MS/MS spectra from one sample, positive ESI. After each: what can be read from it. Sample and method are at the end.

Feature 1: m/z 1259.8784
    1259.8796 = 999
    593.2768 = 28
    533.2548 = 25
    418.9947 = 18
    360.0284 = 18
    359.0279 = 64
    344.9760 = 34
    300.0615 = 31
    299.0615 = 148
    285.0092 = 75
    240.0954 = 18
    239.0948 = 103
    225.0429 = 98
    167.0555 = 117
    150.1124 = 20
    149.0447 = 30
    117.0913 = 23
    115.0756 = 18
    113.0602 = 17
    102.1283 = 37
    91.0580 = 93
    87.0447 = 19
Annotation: Reads as siloxane background ion. Elutes at 78.8 min.

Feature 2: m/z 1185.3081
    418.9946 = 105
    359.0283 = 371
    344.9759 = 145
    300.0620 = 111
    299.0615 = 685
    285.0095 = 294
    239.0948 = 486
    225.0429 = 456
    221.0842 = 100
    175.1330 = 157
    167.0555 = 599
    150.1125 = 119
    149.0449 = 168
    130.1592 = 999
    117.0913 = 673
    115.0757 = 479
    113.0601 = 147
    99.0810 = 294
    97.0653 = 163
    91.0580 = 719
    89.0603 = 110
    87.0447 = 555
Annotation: Reads as siloxane background ion. Elutes at 78.7 min.

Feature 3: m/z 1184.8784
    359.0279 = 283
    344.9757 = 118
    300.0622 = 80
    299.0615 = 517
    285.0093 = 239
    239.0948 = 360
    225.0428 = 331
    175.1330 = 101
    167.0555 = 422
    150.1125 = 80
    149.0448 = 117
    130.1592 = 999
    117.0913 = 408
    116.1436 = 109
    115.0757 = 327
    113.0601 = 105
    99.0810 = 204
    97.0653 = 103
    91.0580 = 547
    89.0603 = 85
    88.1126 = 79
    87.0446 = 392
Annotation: By mass alone: 150.1125 C6H16NO3+, 130.1592 C8H20N+, 116.1436 C7H18N+, 89.0603 C4H9O2+, 88.1126 C5H14N+, 87.0446 C4H7O2+. Elutes at 78.8 min.

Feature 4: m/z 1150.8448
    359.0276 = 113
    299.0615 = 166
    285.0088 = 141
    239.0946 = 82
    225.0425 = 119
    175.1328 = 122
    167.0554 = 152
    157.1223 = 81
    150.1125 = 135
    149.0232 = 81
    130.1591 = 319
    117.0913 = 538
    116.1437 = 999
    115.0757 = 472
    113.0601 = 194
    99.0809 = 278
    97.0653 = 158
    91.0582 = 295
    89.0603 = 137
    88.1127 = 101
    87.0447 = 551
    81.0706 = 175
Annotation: By mass alone: 150.1125 C6H16NO3+, 130.1591 C8H20N+, 116.1437 C7H18N+, 89.0603 C4H9O2+, 88.1127 C5H14N+, 87.0447 C4H7O2+, 81.0706 C6H9+. Elutes at 78.7 min.

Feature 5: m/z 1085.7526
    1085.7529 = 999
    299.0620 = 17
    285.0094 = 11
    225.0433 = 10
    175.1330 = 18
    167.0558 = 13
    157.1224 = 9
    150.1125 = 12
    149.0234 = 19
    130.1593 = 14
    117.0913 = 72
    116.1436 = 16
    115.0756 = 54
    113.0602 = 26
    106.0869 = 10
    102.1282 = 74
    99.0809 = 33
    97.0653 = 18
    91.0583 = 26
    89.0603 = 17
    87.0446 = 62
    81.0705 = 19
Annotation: By mass alone: 150.1125 C6H16NO3+, 130.1593 C8H20N+, 116.1436 C7H18N+, 106.0869 C4H12NO2+, 102.1282 C6H16N+, 89.0603 C4H9O2+, 87.0446 C4H7O2+, 81.0705 C6H9+. Often a marker: 89.0603 (polyethylene glycol unit); isomers are possible. Elutes at 79.0 min.

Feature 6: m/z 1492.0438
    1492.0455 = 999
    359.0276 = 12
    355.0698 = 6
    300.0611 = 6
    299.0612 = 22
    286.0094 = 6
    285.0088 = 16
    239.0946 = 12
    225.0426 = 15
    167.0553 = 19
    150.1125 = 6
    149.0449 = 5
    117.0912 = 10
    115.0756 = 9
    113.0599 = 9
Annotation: Reads as siloxane background ion. Elutes at 79.1 min.

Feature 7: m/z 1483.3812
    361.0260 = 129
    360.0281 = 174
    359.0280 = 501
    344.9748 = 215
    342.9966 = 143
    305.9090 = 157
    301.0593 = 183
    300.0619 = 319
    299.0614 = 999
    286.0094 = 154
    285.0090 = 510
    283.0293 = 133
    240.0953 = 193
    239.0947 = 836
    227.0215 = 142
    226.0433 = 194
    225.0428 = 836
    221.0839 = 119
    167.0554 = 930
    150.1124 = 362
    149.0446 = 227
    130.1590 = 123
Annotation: Reads as siloxane background ion. Elutes at 79.1 min.

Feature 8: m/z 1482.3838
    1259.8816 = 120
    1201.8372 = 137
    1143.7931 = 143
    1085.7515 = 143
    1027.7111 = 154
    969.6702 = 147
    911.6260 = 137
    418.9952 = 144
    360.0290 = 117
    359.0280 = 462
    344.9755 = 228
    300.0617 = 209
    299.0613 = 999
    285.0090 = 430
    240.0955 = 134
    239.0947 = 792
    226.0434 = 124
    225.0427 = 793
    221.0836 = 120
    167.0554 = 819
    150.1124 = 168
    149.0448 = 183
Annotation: Reads as siloxane background ion. Elutes at 79.2 min.

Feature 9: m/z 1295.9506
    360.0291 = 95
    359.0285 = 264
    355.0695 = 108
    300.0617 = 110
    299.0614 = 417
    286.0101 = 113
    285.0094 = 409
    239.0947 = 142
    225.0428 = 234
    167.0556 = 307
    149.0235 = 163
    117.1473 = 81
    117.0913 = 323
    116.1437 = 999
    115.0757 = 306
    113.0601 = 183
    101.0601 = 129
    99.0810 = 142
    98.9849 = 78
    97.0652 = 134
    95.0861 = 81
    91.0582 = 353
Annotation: By mass alone: 116.1437 C7H18N+. Elutes at 78.8 min.

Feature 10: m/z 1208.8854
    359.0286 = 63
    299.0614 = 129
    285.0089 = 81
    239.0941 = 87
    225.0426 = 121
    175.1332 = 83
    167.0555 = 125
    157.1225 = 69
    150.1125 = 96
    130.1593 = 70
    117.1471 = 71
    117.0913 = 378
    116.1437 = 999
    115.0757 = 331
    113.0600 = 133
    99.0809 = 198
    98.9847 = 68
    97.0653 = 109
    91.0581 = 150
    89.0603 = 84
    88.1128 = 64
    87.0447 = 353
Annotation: By mass alone: 150.1125 C6H16NO3+, 130.1593 C8H20N+, 116.1437 C7H18N+, 89.0603 C4H9O2+, 88.1128 C5H14N+, 87.0447 C4H7O2+. Elutes at 78.9 min.

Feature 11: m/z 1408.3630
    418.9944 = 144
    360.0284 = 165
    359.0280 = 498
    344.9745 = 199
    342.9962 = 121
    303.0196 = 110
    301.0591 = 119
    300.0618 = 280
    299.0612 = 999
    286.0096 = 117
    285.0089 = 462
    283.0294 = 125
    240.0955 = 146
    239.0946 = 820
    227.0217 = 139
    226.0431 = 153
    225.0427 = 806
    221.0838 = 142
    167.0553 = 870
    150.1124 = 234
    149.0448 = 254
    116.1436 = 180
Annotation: Reads as siloxane background ion. Elutes at 79.1 min.

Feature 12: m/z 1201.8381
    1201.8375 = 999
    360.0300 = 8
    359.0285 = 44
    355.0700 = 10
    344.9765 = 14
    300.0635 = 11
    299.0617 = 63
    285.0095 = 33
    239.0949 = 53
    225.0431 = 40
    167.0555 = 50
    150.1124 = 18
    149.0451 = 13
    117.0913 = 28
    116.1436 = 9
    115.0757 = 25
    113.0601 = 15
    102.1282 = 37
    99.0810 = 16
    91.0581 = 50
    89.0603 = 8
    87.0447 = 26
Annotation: Reads as siloxane background ion. Elutes at 78.8 min.

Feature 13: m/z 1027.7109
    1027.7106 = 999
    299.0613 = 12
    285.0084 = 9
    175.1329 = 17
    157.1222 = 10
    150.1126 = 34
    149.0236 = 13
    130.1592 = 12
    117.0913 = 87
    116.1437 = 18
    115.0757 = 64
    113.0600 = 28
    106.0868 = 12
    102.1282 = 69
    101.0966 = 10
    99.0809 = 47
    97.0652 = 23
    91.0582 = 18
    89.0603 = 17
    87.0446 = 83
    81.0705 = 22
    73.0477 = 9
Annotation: Tentative composition C51H104NaO18+. Elutes at 79.0 min.
Fragment ions: 81.0705 = C6H9+; 87.0446 = C4H7O2+; 89.0603 = C4H9O2+; 97.0652 = C6H9O+; 99.0809 = C6H11O+; 101.0966 = C6H13O+; 113.0600 = C6H9O2+; 115.0757 = C6H11O2+; 117.0913 = C6H13O2+; 157.1222 = C9H17O2+; 175.1329 = C9H19O3+; 1027.7106 = C51H104NaO18+ (precursor)

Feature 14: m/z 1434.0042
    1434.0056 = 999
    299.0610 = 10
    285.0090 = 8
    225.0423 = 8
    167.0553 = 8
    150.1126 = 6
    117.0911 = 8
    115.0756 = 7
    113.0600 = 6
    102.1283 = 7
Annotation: Reads as siloxane background ion. Elutes at 79.0 min.

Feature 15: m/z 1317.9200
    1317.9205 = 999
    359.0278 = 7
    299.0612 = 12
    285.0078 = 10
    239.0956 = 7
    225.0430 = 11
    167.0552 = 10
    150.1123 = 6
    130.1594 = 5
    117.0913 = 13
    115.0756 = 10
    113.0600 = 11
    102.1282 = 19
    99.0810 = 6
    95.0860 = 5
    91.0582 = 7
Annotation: Reads as siloxane background ion. Elutes at 78.8 min.

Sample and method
Sample origin: Theonella swinhoei
Acquired on: Q Exactive
Strain: yellow chemotype
Title: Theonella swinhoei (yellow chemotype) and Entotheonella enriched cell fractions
